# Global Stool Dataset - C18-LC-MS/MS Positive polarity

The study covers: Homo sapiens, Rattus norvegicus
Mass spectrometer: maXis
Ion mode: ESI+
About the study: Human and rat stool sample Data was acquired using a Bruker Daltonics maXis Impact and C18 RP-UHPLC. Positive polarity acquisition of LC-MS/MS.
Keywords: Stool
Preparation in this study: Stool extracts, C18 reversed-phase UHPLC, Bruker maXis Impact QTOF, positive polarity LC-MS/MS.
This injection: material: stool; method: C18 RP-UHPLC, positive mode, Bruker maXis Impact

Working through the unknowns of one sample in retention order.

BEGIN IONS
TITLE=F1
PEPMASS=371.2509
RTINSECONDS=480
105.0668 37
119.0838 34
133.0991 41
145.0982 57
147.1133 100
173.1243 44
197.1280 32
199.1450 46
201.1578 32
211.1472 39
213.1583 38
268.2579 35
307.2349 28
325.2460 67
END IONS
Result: Neutral losses: CH2O2 to 325.2460, CH2O2 + H2O to 307.2349. Formula: undetermined. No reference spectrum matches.

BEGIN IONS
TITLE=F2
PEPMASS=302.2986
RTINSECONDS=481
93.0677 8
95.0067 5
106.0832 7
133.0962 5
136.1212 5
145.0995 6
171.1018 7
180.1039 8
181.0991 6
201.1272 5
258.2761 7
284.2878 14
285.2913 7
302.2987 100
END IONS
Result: Neutral losses: H2O to 284.2878. Formula: undetermined. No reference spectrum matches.

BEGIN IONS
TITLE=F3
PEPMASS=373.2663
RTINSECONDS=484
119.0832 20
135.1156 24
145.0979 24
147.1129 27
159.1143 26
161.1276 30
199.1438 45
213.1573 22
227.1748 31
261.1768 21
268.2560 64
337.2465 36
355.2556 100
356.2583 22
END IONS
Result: Neutral losses: H2O to 355.2556, 2 H2O to 337.2465. Formula: undetermined. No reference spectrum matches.

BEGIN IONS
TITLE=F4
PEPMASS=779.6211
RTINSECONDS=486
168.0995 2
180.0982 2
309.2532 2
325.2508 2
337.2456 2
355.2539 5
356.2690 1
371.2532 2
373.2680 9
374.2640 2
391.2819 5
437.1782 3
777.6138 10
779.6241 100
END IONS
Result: Formula: undetermined. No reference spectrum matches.

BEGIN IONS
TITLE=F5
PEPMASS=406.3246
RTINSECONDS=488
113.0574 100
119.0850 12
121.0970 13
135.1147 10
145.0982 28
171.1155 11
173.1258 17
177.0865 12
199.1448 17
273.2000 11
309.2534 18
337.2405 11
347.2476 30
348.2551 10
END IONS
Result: Fragments with one fitting formula: 119.0850 C9H11+. Formula: undetermined. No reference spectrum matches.

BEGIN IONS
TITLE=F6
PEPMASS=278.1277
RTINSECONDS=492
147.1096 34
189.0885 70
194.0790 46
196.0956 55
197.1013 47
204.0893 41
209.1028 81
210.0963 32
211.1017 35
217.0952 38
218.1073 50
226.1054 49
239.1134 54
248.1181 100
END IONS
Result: Neutral losses: CH2O to 248.1181, C2H4O2 to 218.1073. Formula: undetermined. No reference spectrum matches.

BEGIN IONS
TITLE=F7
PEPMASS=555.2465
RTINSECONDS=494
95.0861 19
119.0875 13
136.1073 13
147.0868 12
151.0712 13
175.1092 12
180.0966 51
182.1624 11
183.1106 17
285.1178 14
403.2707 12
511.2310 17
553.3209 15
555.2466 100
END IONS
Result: Fragments with one fitting formula: 95.0861 C7H11+. Formula: undetermined. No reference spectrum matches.

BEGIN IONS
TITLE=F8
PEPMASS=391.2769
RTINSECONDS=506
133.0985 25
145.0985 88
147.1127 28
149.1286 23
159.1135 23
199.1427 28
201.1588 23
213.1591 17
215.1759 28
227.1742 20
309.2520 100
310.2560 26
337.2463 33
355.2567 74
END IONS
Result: Neutral losses: 2 H2O to 355.2567, 3 H2O to 337.2463. Formula: undetermined. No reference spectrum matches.

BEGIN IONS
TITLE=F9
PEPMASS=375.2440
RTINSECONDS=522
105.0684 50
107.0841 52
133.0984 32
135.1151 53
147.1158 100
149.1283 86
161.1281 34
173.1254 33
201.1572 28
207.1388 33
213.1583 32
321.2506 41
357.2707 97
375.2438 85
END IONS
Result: Formula: undetermined. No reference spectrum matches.

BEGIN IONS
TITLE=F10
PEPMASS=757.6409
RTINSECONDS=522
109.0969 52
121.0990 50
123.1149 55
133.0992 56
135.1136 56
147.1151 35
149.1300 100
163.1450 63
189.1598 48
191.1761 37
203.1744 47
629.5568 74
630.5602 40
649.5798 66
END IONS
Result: Formula: undetermined. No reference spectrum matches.

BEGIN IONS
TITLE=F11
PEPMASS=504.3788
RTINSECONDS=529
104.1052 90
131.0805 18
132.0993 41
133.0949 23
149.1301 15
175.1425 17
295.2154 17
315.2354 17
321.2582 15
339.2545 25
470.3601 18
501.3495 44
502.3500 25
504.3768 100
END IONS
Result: Fragments with one fitting formula: 131.0805 C5H11N2O2+. Formula: undetermined. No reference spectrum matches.

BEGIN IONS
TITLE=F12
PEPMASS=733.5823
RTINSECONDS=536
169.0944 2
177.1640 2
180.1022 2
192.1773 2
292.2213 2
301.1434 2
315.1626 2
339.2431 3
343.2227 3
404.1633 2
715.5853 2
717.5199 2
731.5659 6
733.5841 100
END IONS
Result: Candidate ion formulas, none certain: C40H82N2O7P+ (score 0.18, explains 66%). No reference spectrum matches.

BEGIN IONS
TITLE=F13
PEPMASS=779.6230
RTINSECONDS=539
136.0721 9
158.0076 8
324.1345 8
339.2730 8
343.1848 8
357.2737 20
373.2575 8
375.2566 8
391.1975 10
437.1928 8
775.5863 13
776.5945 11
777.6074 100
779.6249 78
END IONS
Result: Formula: undetermined. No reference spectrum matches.

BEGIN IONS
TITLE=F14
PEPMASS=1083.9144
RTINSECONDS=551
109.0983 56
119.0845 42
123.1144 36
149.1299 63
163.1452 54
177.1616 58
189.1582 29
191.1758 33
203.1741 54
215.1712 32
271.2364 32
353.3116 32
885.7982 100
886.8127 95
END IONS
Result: Formula: undetermined. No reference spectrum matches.

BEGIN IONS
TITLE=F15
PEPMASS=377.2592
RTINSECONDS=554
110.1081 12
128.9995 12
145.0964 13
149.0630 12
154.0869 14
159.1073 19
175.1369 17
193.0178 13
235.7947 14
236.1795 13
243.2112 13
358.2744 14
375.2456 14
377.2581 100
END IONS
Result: Tentative composition C25H33N2O+. Much of the strong signal is not assigned to this ion.
